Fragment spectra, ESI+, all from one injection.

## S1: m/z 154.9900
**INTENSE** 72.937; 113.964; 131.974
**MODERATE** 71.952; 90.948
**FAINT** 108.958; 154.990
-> Reads as inorganic or metal-containing ion. Confidence 0.80. Observed at 4.1 min.

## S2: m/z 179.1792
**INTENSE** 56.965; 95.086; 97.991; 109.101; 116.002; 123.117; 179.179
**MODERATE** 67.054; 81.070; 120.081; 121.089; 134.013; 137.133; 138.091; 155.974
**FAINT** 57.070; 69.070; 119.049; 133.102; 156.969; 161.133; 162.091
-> Losses from the precursor: C3H6 to 137.133, C4H8 to 123.117. Small ions: 137.133 C10H17+, 123.117 C9H15+, 109.101 C8H13+, 95.086 C7H11+, 81.070 C6H9+. Observed at 4.1 min.

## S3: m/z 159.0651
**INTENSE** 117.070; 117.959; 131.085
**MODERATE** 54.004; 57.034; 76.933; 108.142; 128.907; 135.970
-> Best ion formula, uncertain: C7H11O4+. A better scan would help confirm this. Observed at 4.0 min.

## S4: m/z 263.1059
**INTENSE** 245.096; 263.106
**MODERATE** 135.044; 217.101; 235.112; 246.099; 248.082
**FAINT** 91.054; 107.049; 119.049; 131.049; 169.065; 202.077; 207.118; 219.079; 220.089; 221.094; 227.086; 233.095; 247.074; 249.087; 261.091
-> Likely formula C18H14O2 ([M+H]+, ion C18H15O2+). Confidence 0.72. Observed at 4.3 min.

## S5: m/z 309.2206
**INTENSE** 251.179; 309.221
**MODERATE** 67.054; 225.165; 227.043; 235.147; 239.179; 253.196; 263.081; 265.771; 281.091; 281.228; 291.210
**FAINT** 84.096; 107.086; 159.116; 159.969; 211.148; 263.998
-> Best ion formula, uncertain: C22H29O+. A better scan would help confirm this. Confidence 0.84. Observed at 4.0 min.
Candidates for C22H28O [M+H]+, with the chance of each: CCC1=CC=C(C=C2CCCC(CC3=CC=C(CC)C3)C2=O)C1 9% | C#CCC12CCCC=C1CC(C)C1C2=CCC2(C)C(=O)CCC12 3% | not listed 88%

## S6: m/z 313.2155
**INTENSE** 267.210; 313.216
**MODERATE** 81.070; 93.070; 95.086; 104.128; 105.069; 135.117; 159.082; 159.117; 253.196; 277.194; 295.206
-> Fragments: 295.206 C21H27O+, 277.194 C21H25+, 267.210 C20H27+, 93.070 C7H9+. [M+H-2H2O]+ of C21H32O4, probably Alfadolone, CC12CC(=O)C3C(CCC4CC(O)CCC43C)C1CCC2C(=O)CO. Confidence 0.81. Observed at 4.0 min.
Candidates for C21H32O4 [M+H-2H2O]+, with the chance of each: Alfadolone, CC12CC(=O)C3C(CCC4CC(O)CCC43C)C1CCC2C(=O)CO 81% | not listed 19%

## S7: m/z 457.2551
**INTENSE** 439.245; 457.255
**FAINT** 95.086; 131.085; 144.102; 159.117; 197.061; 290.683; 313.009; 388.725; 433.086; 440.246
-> Peaks explained: 439.245 C25H36NaO5+, 159.117 C12H15+. Likely formula C25H38O6 ([M+Na]+, ion C25H38NaO6+). Confidence 0.87. Observed at 4.2 min.

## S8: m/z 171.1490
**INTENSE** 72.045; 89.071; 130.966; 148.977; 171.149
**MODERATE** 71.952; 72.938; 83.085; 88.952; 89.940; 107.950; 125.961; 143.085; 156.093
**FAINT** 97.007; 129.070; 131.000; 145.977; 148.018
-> Assigned ions: 89.071 C3H9N2O+, 83.085 C6H11+, 72.045 C3H6NO+. Best ion formula, uncertain: C9H19N2O+. Observed at 4.0 min.

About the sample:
Species: Rattus norvegicus
Acquired on: Q Exactive
Extract: 50% MeOH
Setting: site MI
Method: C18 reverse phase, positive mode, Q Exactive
Material: cecum
Title: CMI - SEED - Cecum Metabolomics
